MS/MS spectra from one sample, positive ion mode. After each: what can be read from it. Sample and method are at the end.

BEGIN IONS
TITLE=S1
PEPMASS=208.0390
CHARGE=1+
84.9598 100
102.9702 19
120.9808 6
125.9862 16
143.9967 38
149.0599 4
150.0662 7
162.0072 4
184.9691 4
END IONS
Reads as calcium adduct ion (CaC7H10N3O2+). Confidence 0.80. It comes off at 555 s.

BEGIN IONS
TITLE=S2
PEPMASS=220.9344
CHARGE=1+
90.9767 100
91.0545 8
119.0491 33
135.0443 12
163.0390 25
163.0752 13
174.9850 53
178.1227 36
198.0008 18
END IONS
Likely inorganic or metal-containing ion. This scan alone may not settle the call. Confidence 0.78. It comes off at 551 s.

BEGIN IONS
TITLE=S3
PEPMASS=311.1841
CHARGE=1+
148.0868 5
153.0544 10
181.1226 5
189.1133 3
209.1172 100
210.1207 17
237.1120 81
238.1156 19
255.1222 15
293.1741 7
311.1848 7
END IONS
C17H27O5+; most likely C17H26O5 as [M+H]+. No structure assigned. Confidence 0.82. It comes off at 556 s.
Fragment ions: 311.1848: C17H27O5+ (precursor); 293.1741: C17H25O4+ loss of H2O; 255.1222: C13H19O5+ loss of C4H8; 237.1120: C13H17O4+ loss of C4H10O; 209.1172: C12H17O3+; 181.1226: C11H17O2+; 153.0544: C8H9O3+

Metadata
Acquired on: Q Exactive
Run type: blank
Method: positive mode
Data set: Marine DOM Hawaii K-Bay Survey
